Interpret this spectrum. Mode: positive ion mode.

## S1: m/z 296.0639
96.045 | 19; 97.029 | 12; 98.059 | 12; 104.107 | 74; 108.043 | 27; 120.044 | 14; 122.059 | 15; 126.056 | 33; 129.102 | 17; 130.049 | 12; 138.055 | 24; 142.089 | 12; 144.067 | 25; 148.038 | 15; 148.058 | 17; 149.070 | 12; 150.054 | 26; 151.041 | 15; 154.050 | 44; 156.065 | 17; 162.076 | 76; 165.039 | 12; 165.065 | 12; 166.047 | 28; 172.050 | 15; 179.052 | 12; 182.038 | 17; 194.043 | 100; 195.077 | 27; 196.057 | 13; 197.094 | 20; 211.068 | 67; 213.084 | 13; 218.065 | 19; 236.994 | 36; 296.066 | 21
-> By mass alone: 104.107 C5H14NO+. Commonly read as 104.107 (choline), though other structures fit. Tentative formulas, best first: C8H15N3O7P+ (84% of fragment height). It comes off at 1.5 min.

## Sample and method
Species named by the depositors: Colostethus panamansis
Mass spectrometer: maXis
Study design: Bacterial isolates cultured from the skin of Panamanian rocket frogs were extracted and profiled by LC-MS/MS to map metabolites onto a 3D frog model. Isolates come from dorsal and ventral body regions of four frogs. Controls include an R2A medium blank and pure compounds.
Medium: R2A broth
Extract: ethyl acetate
Setting: ventral skin
Title: 3D molecular cartography of the Panamanian rocket frog Colostethus panamansis (Dendrobatidae)
Repository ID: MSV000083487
